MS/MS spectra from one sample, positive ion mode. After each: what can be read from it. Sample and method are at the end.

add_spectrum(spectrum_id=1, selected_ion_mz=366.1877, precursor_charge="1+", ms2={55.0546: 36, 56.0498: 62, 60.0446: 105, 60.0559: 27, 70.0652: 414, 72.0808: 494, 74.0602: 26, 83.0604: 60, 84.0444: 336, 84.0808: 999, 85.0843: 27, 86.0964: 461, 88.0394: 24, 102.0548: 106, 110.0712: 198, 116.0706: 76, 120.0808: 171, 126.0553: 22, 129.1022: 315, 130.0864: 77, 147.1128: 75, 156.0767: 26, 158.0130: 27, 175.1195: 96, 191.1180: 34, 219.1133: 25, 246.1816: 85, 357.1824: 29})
Best ion formula, uncertain: C14H28N3O8+. This ion alone may not settle the call. RT 108 s.
Peak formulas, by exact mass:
246.1816 = C11H24N3O3+ (C3H4O5 lost)
147.1128 = C6H15N2O2+
130.0864 = C6H12NO2+
129.1022 = C6H13N2O+
120.0808 = C8H10N+
116.0706 = C5H10NO2+
110.0712 = C5H8N3+
102.0548 = C4H8NO2+
86.0964 = C5H12N+
84.0808 = C5H10N+
84.0444 = C4H6NO+
83.0604 = C4H7N2+
72.0808 = C4H10N+
70.0652 = C4H8N+
60.0446 = C2H6NO+
56.0498 = C3H6N+

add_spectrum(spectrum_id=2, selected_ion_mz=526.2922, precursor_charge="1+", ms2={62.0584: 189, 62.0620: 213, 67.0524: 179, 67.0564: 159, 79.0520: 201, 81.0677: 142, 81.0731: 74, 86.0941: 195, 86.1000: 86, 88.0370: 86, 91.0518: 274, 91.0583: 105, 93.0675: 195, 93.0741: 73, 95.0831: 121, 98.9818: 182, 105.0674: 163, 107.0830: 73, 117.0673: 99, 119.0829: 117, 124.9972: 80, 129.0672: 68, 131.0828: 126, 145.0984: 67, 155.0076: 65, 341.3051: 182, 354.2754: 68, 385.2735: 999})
Ion formula C27H45NO7P+; adduct and structure open. This scan alone may not settle the call. RT 180 s.

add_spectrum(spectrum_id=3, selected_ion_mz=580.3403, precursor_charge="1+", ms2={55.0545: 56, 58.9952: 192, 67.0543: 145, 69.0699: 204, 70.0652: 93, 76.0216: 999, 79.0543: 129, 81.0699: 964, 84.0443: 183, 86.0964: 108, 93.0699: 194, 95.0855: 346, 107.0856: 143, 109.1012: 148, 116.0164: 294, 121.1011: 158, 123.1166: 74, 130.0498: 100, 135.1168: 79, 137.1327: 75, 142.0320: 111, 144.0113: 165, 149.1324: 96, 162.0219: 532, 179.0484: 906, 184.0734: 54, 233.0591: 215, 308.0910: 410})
Best ion formula, uncertain: C30H50N3O6S+. Class: Carboxylic acids and derivatives. RT 181 s.
Peak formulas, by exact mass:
162.0219 = C5H8NO3S+
149.1324 = C11H17+
144.0113 = C5H6NO2S+
142.0320 = C6H8NOS+
137.1327 = C10H17+
135.1168 = C10H15+
130.0498 = C5H8NO3+
123.1166 = C9H15+
121.1011 = C9H13+
116.0164 = C4H6NOS+
109.1012 = C8H13+
107.0856 = C8H11+
95.0855 = C7H11+
93.0699 = C7H9+
86.0964 = C5H12N+
84.0443 = C4H6NO+
81.0699 = C6H9+
79.0543 = C6H7+
76.0216 = C2H6NS+
70.0652 = C4H8N+
69.0699 = C5H9+
67.0543 = C5H7+
58.9952 = C2H3S+
55.0545 = C4H7+

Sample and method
Sample origin: Mus musculus
Mass spectrometer: Q Exactive
Setting: 7.5 cm from anus
Method: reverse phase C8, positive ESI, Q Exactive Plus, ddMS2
Health: healthy
Time: 12 days post infection
Treatment: uninfected control
Material: large intestine tissue
Study: Mice GIMap Large-Intestine Positive
